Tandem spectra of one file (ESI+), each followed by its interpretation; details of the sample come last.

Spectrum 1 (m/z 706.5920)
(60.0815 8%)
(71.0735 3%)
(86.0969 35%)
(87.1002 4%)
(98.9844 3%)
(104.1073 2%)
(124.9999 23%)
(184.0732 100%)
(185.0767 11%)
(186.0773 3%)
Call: Fragments with one fitting formula: 86.0969 C5H12N+, 60.0815 C3H10N+. Elutes at 14.0 min.

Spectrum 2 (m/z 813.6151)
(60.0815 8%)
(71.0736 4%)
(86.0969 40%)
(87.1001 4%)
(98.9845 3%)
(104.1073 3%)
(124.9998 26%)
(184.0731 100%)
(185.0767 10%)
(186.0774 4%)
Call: Fragments with one fitting formula: 86.0969 C5H12N+, 60.0815 C3H10N+. Elutes at 13.9 min.

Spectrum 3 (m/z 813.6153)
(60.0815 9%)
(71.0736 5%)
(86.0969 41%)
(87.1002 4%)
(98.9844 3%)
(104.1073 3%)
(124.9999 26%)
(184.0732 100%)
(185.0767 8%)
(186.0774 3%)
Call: Fragments with one fitting formula: 86.0969 C5H12N+, 60.0815 C3H10N+. Elutes at 13.4 min.

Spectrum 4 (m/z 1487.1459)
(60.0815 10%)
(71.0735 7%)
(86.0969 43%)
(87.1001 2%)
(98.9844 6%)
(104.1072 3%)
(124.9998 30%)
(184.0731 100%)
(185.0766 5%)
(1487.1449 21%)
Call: Fragments with one fitting formula: 86.0969 C5H12N+, 60.0815 C3H10N+. Elutes at 13.7 min.

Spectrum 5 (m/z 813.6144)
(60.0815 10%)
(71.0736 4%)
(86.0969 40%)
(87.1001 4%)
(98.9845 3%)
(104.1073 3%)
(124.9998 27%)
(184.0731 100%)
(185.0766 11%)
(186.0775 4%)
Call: Tentative composition C45H86N2O8P+. This ion alone may not settle the call. Elutes at 15.5 min.
Peak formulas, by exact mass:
  m/z 184.0731 C5H15NO4P+
  m/z 124.9998 C2H6O4P+
  m/z 86.0969 C5H12N+
  m/z 60.0815 C3H10N+

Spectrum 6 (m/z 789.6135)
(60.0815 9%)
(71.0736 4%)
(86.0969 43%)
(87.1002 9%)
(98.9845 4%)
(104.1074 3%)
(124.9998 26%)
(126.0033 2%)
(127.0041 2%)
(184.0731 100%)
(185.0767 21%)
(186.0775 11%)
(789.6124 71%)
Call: Fragments with one fitting formula: 86.0969 C5H12N+, 60.0815 C3H10N+. Elutes at 13.9 min.

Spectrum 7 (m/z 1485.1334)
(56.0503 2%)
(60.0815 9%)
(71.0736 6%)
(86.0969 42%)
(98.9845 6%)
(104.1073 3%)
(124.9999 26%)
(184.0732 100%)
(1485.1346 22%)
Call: Fragments with one fitting formula: 86.0969 C5H12N+, 60.0815 C3H10N+. Elutes at 13.3 min.

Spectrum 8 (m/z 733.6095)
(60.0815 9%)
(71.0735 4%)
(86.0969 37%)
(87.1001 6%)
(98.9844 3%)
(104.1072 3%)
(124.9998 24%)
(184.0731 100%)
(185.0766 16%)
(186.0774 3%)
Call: Fragments with one fitting formula: 86.0969 C5H12N+, 60.0815 C3H10N+. Elutes at 13.7 min.

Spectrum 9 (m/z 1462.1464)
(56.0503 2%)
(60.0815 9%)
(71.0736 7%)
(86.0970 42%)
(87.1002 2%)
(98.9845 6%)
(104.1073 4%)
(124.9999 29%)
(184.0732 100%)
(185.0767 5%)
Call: Probably PE O-35:0, C40H82NO7P, as [2M+Na]+. This ion alone may not settle the call. Elutes at 13.5 min.
Peak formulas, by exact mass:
  m/z 86.0970 C5H12N+
  m/z 60.0815 C3H10N+

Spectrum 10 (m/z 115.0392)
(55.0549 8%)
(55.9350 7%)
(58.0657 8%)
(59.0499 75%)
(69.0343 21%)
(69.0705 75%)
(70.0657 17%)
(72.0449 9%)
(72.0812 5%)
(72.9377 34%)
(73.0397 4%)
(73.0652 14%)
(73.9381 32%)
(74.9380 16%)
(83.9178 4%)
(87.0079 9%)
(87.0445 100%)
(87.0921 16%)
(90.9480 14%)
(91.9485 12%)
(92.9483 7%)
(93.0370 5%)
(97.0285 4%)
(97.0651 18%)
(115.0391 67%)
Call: Losses from the precursor: CO to 87.0445, CH2O2 to 69.0343. Fragments with one fitting formula: 87.0445 C4H7O2+, 87.0079 C3H3O3+, 69.0343 C4H5O+, 59.0499 C3H7O+, 55.0549 C4H7+. Elutes at 17.2 min.

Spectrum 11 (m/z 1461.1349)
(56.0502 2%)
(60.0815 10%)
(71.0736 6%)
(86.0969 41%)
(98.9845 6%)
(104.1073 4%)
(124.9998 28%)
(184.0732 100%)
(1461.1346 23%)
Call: Fragments with one fitting formula: 86.0969 C5H12N+, 60.0815 C3H10N+. Elutes at 15.5 min.

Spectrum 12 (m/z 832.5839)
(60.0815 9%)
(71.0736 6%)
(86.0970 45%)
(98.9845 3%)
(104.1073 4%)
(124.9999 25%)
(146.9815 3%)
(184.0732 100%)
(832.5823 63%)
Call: Fragments with one fitting formula: 86.0970 C5H12N+, 60.0815 C3H10N+. Elutes at 13.0 min.

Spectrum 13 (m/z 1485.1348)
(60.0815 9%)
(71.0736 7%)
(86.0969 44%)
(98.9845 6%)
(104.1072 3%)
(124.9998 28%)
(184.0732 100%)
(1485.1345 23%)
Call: Fragments with one fitting formula: 86.0969 C5H12N+, 60.0815 C3H10N+. Elutes at 15.5 min.

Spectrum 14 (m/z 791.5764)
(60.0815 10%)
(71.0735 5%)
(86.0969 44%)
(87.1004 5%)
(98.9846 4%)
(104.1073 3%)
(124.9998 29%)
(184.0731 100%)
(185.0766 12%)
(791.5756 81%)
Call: Probably PC O-38:7, C46H80NO7P, as [M+H]+. The selected precursor is its M+1 isotope peak. Elutes at 14.6 min.

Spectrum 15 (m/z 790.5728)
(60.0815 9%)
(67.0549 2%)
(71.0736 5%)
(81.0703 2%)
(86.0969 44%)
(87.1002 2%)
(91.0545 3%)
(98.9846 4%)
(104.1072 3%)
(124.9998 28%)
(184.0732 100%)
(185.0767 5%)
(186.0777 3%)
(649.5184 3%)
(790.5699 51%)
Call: Tentative composition C44H82NNaO7P+. This ion alone may not settle the call. Elutes at 13.8 min.
Peak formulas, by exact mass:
  m/z 790.5699 C44H82NNaO7P+ precursor
  m/z 86.0969 C5H12N+
  m/z 60.0815 C3H10N+

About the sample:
Organism or sample type: Homo sapiens
Study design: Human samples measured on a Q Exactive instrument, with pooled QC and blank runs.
Sample metadata: method: Q Exactive
Study: data grenoble-08-06-2020-blabla
Keywords: chu
MassIVE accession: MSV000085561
